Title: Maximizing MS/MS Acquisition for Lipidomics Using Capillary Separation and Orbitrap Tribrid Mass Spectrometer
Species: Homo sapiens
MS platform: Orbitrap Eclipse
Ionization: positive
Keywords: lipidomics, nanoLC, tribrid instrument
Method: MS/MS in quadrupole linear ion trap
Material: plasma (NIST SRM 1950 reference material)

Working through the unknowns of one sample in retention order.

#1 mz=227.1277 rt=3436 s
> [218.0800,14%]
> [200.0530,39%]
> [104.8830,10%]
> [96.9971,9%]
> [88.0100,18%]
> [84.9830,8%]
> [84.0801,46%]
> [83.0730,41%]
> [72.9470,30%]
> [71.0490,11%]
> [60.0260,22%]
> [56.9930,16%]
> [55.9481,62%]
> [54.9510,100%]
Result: No formula scored well. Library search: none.

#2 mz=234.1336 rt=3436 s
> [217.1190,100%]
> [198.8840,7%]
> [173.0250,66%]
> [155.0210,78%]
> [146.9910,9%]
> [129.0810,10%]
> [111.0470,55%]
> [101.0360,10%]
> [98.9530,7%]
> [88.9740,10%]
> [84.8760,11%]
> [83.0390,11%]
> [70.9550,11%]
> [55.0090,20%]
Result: Tentative composition C10H20NO5+. Some main peaks are unassigned, so the spectrum may be mixed.

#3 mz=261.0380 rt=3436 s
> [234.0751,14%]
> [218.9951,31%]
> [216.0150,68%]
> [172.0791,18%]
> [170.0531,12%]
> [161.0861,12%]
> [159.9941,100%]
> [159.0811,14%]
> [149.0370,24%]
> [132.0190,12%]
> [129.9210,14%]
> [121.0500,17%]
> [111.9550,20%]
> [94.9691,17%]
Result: Losses from the precursor: CH3NO to 216.0150. No formula scored well. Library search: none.

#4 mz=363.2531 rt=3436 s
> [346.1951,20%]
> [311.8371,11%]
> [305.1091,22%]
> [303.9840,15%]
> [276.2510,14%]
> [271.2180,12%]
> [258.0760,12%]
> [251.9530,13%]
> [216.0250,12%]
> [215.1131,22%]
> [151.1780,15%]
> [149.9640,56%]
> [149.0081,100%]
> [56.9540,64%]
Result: Tentative composition C22H35O4+. Some main peaks are unassigned, so the spectrum may be mixed.

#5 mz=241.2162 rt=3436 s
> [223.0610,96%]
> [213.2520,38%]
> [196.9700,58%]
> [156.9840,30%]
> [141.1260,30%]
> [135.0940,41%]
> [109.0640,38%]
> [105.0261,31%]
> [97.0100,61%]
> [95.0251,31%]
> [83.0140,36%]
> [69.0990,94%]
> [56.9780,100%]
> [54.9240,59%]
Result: Tentative composition C15H29O2+. Some main peaks are unassigned, so the spectrum may be mixed.

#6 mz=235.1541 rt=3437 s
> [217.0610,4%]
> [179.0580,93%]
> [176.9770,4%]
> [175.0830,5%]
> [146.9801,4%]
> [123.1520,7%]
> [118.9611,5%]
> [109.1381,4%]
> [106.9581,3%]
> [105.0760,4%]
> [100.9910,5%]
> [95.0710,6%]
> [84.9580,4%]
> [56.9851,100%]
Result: Composition C11H23O5+; not identified further. A better scan would help confirm this.

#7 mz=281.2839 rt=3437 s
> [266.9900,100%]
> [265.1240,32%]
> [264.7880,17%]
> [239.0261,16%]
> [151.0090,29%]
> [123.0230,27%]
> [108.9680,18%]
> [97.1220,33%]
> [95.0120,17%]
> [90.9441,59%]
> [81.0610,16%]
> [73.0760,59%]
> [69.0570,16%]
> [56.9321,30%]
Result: No formula scored well. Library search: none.

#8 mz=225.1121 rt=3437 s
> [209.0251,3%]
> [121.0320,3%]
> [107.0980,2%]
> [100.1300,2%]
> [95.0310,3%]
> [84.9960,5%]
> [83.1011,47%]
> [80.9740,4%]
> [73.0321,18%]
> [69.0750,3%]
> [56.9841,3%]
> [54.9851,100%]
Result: Composition C12H17O4+; not identified further. A better scan would help confirm this. Some main peaks are unassigned, so the spectrum may be mixed.

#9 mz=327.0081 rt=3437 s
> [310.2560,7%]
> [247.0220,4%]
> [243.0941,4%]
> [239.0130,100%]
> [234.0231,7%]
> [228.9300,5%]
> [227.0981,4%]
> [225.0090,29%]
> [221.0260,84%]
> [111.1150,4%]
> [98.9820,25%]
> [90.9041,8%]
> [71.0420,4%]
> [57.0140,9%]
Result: Tentative formulas, best first: C14H12ClO5S+, score 0.14. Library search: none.

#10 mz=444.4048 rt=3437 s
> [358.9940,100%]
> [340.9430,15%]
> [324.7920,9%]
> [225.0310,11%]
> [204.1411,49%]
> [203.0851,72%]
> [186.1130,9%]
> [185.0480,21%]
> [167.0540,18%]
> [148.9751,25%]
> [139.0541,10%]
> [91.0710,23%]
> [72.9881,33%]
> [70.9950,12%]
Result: Tentative composition C26H54NO4+. A better scan would help confirm this. Some main peaks are unassigned, so the spectrum may be mixed.

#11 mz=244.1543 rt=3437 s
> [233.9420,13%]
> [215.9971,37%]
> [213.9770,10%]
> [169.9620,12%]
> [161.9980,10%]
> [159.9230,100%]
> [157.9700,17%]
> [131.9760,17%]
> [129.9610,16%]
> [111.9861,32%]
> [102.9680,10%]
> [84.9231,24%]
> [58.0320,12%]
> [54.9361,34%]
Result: Tentative composition C12H22NO4+. Some main peaks are unassigned, so the spectrum may be mixed.

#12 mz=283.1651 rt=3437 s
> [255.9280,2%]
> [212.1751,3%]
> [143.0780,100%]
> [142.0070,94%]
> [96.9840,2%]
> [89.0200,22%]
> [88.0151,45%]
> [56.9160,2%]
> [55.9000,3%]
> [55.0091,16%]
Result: Tentative composition C14H23N2O4+. A better scan would help confirm this. Some main peaks are unassigned, so the spectrum may be mixed.

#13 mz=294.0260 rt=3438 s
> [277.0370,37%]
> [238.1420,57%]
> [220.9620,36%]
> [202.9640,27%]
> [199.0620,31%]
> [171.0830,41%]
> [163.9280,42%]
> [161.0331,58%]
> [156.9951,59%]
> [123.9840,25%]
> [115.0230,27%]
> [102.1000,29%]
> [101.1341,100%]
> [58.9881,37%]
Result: No formula scored well. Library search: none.

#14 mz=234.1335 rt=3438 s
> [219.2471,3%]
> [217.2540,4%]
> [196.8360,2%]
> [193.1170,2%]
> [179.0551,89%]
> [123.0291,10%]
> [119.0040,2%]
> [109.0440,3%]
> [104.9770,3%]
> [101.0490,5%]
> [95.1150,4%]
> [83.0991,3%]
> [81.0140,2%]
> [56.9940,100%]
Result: Tentative composition C10H20NO5+. This ion alone may not settle the call. Some main peaks are unassigned, so the spectrum may be mixed.

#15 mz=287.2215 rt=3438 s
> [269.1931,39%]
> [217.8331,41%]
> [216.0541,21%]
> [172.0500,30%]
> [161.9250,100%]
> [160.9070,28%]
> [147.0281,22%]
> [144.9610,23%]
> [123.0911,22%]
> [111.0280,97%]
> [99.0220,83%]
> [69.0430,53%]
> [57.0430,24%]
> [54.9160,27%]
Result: Tentative composition C16H31O4+. A better scan would help confirm this. Some main peaks are unassigned, so the spectrum may be mixed.

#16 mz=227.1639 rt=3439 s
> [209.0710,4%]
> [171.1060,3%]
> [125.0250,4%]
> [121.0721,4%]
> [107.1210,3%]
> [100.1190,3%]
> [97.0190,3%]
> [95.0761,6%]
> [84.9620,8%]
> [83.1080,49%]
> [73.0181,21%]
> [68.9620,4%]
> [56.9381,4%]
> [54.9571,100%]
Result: Composition C13H23O3+; not identified further. A better scan would help confirm this. Some main peaks are unassigned, so the spectrum may be mixed.

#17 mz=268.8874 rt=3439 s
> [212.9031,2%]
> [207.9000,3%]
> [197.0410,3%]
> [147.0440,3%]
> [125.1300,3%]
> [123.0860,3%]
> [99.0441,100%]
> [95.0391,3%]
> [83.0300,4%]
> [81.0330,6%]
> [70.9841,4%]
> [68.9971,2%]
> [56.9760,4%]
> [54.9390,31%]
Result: No formula scored well. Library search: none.

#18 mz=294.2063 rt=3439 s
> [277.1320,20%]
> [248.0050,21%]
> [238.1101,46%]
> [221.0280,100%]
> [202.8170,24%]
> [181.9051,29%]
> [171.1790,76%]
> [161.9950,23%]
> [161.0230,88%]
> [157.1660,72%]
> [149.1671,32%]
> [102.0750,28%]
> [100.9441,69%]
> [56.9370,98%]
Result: Tentative composition C17H28NO3+. Some main peaks are unassigned, so the spectrum may be mixed.

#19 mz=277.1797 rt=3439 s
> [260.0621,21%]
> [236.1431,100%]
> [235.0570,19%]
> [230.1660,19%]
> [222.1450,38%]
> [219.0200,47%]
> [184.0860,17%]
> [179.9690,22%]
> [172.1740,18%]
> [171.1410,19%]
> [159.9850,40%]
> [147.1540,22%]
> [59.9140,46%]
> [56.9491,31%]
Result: Tentative composition C17H25O3+. This ion alone may not settle the call. Some main peaks are unassigned, so the spectrum may be mixed.

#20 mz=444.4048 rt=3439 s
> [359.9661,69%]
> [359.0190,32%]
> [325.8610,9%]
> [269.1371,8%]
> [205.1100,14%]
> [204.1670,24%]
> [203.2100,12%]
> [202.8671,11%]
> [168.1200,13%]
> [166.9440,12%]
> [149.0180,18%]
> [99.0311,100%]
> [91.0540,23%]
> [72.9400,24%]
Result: Tentative composition C26H54NO4+. Some main peaks are unassigned, so the spectrum may be mixed.

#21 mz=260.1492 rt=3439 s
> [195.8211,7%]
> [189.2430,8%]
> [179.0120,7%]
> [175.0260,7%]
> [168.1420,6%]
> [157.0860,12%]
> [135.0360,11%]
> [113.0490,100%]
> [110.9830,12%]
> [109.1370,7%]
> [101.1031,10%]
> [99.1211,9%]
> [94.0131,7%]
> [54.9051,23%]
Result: Tentative composition C12H22NO5+. Some main peaks are unassigned, so the spectrum may be mixed.

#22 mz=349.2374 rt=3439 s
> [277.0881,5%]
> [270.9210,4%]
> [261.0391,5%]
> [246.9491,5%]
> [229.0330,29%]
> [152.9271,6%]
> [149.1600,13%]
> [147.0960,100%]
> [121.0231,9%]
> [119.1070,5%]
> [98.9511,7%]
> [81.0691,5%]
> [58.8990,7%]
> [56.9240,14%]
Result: Tentative composition C21H33O4+. Some main peaks are unassigned, so the spectrum may be mixed.

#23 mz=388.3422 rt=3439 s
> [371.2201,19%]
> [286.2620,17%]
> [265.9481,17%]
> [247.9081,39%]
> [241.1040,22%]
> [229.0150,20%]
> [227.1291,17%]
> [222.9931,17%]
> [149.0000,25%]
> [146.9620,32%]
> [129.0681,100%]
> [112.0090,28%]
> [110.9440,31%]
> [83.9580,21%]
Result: Tentative composition C22H46NO4+. A better scan would help confirm this. Some main peaks are unassigned, so the spectrum may be mixed.

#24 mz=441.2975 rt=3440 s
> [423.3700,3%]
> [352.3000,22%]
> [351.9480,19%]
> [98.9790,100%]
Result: Tentative composition C21H46O7P+. Some main peaks are unassigned, so the spectrum may be mixed.

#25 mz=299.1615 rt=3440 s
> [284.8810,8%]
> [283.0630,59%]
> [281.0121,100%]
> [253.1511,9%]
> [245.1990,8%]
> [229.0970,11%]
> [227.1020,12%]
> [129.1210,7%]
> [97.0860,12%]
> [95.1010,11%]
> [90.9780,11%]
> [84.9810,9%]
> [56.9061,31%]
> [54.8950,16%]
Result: Tentative composition C17H24NaO3+. This ion alone may not settle the call.

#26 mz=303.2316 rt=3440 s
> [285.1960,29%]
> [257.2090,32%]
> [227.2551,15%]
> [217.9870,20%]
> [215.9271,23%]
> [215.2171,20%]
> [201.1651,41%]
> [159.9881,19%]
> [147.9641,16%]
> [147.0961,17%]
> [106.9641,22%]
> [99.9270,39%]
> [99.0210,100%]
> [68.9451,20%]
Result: Tentative composition C20H31O2+. Some main peaks are unassigned, so the spectrum may be mixed.

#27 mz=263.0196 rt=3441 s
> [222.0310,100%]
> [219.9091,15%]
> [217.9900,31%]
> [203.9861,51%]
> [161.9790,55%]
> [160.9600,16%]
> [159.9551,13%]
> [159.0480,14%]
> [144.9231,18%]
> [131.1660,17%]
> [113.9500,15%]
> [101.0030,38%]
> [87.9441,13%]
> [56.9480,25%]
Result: No formula scored well. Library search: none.

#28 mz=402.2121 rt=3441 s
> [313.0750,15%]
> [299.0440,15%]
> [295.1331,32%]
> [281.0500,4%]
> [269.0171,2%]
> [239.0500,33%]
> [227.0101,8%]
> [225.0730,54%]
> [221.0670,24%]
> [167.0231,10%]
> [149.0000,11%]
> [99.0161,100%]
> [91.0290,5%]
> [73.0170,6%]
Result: Likely siloxane background ion. A better scan would help confirm this.

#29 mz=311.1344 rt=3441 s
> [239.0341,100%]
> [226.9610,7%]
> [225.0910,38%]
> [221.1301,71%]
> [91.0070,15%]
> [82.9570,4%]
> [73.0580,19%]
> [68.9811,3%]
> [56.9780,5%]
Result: Likely siloxane background ion. A better scan would help confirm this.
